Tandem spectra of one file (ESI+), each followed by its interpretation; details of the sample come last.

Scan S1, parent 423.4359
tall (50-100%) | 84.0807 [C5H10N+]	423.4325 [C27H55N2O+ precursor]
medium (15-50%) | 123.1170 [C9H15+]	276.1958	284.2944 [C18H38NO+]	350.3423 [C23H44NO+]	406.4050 [C27H52NO+]
short (0-15%) | 58.0649 [C3H8N+]	308.2603	351.3416
Annotation: C27H55N2O+; most likely C27H54N2O as [M+H]+. No structure assigned. Estimated probability 0.80. Elutes at 38.2 min.
Ranked candidates for C27H54N2O [M+H]+: N-(2,2,6,6-tetramethylpiperidin-4-yl)octadecanamide, CCCCCCCCCCCCCCCCCC(=O)NC1CC(C)(C)NC(C)(C)C1 (38%); other (62%)

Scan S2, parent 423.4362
tall (50-100%) | 84.0808 [C5H10N+]
medium (15-50%) | 123.1172 [C9H15+]	276.1945	284.2948 [C18H38NO+]	350.3407	406.4055 [C27H52NO+]	423.4313 [C27H55N2O+ precursor]
short (0-15%) | 58.0652 [C3H8N+]	81.0696 [C6H9+]	357.1960
Annotation: Tentatively N-(2,2,6,6-tetramethylpiperidin-4-yl)octadecanamide, CCCCCCCCCCCCCCCCCC(=O)NC1CC(C)(C)NC(C)(C)C1 or a related isomer (C27H54N2O, [M+H]+). Class: Fatty Acyls. Estimated probability 0.69. Elutes at 38.2 min.
Ranked candidates for C27H54N2O [M+H]+: N-(2,2,6,6-tetramethylpiperidin-4-yl)octadecanamide, CCCCCCCCCCCCCCCCCC(=O)NC1CC(C)(C)NC(C)(C)C1 (69%); other (31%)

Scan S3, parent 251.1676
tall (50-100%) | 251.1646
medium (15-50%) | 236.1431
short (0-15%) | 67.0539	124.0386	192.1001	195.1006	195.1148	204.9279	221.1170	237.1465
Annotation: No annotation. Elutes at 38.2 min.

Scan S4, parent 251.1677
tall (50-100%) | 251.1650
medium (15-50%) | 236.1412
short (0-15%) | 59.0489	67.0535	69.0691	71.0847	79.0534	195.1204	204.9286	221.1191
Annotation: Small ions: 59.0489 C3H7O+. Elutes at 38.2 min.

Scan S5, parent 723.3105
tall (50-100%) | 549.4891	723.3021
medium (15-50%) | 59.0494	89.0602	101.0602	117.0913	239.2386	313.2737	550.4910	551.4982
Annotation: Small ions: 117.0913 C6H13O2+, 101.0602 C5H9O2+, 89.0602 C4H9O2+, 59.0494 C3H7O+. Commonly read as 89.0602 (polyethylene glycol unit), though other structures fit. Elutes at 38.2 min.

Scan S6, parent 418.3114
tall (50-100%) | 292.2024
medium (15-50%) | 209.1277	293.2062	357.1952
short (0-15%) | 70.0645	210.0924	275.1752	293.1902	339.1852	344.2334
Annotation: Ranked ion formulas (unconfirmed): C24H40N3O3+ 0.17. Elutes at 38.3 min.

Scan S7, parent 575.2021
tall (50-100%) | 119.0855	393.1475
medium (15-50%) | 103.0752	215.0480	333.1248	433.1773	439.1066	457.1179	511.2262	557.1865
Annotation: Mass differences fit H2O to 557.1865. Small ions: 119.0855 C9H11+, 103.0752 C5H11O2+. Elutes at 38.3 min.

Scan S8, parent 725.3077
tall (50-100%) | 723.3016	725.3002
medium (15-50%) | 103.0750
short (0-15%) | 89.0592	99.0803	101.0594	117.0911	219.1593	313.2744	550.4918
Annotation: Small ions: 117.0911 C6H13O2+, 99.0803 C6H11O+, 89.0592 C4H9O2+. Commonly read as 89.0592 (polyethylene glycol unit), though other structures fit. Elutes at 38.3 min.

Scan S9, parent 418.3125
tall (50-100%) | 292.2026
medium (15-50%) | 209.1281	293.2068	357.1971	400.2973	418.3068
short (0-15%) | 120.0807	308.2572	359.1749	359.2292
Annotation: Mass differences fit H2O to 400.2973. Small ions: 120.0807 C8H10N+. Elutes at 38.3 min.

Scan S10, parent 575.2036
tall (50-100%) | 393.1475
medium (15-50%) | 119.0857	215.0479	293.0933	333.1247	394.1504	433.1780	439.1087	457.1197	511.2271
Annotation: Small ions: 119.0857 C9H11+. Elutes at 38.3 min.

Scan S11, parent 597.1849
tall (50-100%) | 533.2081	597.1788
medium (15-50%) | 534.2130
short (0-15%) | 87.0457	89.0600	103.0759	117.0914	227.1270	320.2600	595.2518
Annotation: Small ions: 117.0914 C6H13O2+, 103.0759 C5H11O2+, 89.0600 C4H9O2+. Elutes at 38.4 min.

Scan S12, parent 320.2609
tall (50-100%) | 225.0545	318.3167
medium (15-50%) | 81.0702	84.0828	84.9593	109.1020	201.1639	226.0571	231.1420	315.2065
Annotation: Small ions: 81.0702 C6H9+. Elutes at 38.4 min.

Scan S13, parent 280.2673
tall (50-100%) | 67.0542 [C5H7+]	69.0700 [C5H9+]	81.0700 [C6H9+]	83.0852 [C6H11+]	95.0858 [C7H11+]
medium (15-50%) | 109.1014 [C8H13+]	121.1010 [C9H13+]	201.0468	219.0557	245.2270 [C18H29+]
Annotation: Composition C18H34NO+; not identified further. Class: Fatty Acyls. Estimated probability 1.00. Elutes at 38.4 min.

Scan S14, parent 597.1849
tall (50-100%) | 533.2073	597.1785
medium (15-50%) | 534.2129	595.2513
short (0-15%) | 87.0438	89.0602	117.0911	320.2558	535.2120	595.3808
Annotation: Small ions: 117.0911 C6H13O2+, 89.0602 C4H9O2+, 87.0438 C4H7O2+. Elutes at 38.4 min.

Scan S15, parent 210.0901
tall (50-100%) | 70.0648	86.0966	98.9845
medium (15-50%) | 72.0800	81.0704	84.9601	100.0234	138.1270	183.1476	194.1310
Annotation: Small ions: 86.0966 C5H12N+, 81.0704 C6H9+, 70.0648 C4H8N+. Commonly read as 86.0966 (leucine or isoleucine immonium), 70.0648 (proline immonium), though other structures fit. Elutes at 38.4 min.

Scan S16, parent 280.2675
tall (50-100%) | 81.0697 [C6H9+]	95.0857 [C7H11+]
medium (15-50%) | 67.0542 [C5H7+]	69.0696 [C5H9+]	79.0538 [C6H7+]	83.0852 [C6H11+]	97.1015 [C7H13+]	109.1014 [C8H13+]	119.0865 [C9H11+]	201.0460
Annotation: Composition C18H34NO+; not identified further. Class: Fatty Acyls. Estimated probability 1.00. Elutes at 38.5 min.

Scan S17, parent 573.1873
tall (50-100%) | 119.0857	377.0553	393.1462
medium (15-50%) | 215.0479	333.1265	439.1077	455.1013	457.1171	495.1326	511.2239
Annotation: Small ions: 119.0857 C9H11+. Elutes at 38.6 min.

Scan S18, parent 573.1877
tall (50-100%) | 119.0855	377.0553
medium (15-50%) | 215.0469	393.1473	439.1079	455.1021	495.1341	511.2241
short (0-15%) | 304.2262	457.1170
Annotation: Mass differences fit C6H6 to 495.1341. Small ions: 119.0855 C9H11+. Elutes at 38.6 min.

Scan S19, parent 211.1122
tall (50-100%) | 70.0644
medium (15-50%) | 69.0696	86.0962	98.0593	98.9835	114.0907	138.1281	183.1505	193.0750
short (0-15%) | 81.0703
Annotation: Small ions: 138.1281 C9H16N+, 86.0962 C5H12N+. Commonly read as 86.0962 (leucine or isoleucine immonium), though other structures fit. Elutes at 38.6 min.

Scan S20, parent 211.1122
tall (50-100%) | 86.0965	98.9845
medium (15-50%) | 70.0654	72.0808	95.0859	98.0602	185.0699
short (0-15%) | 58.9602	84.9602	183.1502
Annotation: Small ions: 86.0965 C5H12N+, 72.0808 C4H10N+. Commonly read as 86.0965 (leucine or isoleucine immonium), though other structures fit. Elutes at 38.7 min.

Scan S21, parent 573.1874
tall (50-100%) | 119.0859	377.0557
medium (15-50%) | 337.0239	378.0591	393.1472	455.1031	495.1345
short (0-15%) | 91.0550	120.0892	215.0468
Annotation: Mass differences fit C6H6 to 495.1345. Small ions: 119.0859 C9H11+. Elutes at 38.7 min.

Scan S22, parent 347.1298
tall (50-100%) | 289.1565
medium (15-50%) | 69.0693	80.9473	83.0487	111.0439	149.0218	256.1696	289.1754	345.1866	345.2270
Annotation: Small ions: 111.0439 C6H7O2+. Elutes at 38.7 min.

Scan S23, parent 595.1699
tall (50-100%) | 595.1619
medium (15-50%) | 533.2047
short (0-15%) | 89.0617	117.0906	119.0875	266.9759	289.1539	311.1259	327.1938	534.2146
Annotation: Not annotated. Elutes at 38.7 min.

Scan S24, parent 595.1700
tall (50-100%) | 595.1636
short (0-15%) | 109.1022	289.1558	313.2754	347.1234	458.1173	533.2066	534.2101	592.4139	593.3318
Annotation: Not annotated. Elutes at 38.7 min.

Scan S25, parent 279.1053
tall (50-100%) | 195.0810 [C14H11O+]	223.0753 [C15H11O2+]
medium (15-50%) | 167.0852 [C13H11+]	177.0700 [C14H9+]	178.0774 [C14H10+•]	179.0865 [C14H11+]	196.0839	201.0471	205.0660 [C15H9O+]	224.0795
Annotation: C18H15O3+; most likely C18H14O3 as [M+H]+. No structure assigned. Estimated probability 0.89. Elutes at 38.7 min.
Ranked candidates for C18H14O3 [M+H]+: 2-ethoxy-3-phenylnaphthalene-1,4-dione, CCOC1=C(c2ccccc2)C(=O)c2ccccc2C1=O (34%); 2-ethoxy-6-phenylnaphthalene-1,4-dione, CCOC1=CC(=O)c2cc(-c3ccccc3)ccc2C1=O (12%); 2-(4-ethoxyphenyl)naphthalene-1,4-dione, CCOc1ccc(C2=CC(=O)c3ccccc3C2=O)cc1 (5%); 2-ethoxy-5-phenylnaphthalene-1,4-dione, CCOC1=CC(=O)c2c(cccc2-c2ccccc2)C1=O (3%); other (46%)

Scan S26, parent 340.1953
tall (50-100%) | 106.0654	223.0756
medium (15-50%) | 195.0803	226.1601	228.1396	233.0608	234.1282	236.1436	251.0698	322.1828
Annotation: Likely calcium adduct ion: CaC18H31NONa+. Estimated probability 0.50. Elutes at 38.8 min.

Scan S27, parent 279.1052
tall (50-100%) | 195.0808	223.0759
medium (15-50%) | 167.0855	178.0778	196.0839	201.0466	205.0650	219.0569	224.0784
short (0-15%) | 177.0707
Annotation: Ranked ion formulas (unconfirmed): C18H15O3+ 0.33. Elutes at 38.8 min.

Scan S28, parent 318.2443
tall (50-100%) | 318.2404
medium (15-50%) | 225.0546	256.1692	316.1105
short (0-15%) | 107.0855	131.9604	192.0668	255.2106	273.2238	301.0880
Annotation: Best ion formula, uncertain: C18H33NNaO2+. Another ion of the same compound would help confirm this. Elutes at 38.8 min.

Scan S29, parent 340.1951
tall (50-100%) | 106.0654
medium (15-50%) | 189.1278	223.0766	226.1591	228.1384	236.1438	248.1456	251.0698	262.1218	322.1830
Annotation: Likely calcium adduct ion: CaC18H31NONa+. Estimated probability 0.50. Elutes at 38.8 min.

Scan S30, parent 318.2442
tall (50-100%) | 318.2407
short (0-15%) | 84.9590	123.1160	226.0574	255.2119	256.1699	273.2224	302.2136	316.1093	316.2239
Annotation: Best ion formula, uncertain: C18H33NNaO2+. Another ion of the same compound would help confirm this. Elutes at 38.8 min.

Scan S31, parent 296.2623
tall (50-100%) | 81.0700 [C6H9+]	95.0858 [C7H11+]	109.1014 [C8H13+]
medium (15-50%) | 67.0538 [C5H7+]	71.0857 [C5H11+]	74.0967	85.0647 [C5H9O+]	99.0806 [C6H11O+]	123.1168 [C9H15+]	279.2318 [C18H31O2+]
Annotation: Best ion formula, uncertain: C18H34NO2+. Estimated probability 0.79. Elutes at 38.9 min.

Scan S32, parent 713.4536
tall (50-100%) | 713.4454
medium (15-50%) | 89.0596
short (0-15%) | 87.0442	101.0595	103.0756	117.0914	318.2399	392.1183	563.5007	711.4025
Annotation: Small ions: 117.0914 C6H13O2+, 103.0756 C5H11O2+, 101.0595 C5H9O2+, 89.0596 C4H9O2+, 87.0442 C4H7O2+. Commonly read as 89.0596 (polyethylene glycol unit), though other structures fit. Elutes at 38.9 min.

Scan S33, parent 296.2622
tall (50-100%) | 81.0698 [C6H9+]	95.0856 [C7H11+]
medium (15-50%) | 67.0542 [C5H7+]	71.0850 [C5H11+]	85.0646 [C5H9O+]	97.1014 [C7H13+]	99.0809 [C6H11O+]	107.0854 [C8H11+]	109.1014 [C8H13+]	123.1178 [C9H15+]
Annotation: Best ion formula, uncertain: C18H34NO2+. Estimated probability 0.79. Elutes at 38.9 min.

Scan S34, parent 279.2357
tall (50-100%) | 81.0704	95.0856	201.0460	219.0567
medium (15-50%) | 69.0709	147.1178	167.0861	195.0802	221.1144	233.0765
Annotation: Best ion formula, uncertain: C18H31O2+. This scan alone may not settle the call. Much of the strong signal is not assigned to this ion. Elutes at 38.9 min.

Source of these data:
MS platform: maXis
Preparation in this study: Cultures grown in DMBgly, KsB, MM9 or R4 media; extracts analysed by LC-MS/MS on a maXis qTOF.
Medium: MM9
Run type: medium control
Project: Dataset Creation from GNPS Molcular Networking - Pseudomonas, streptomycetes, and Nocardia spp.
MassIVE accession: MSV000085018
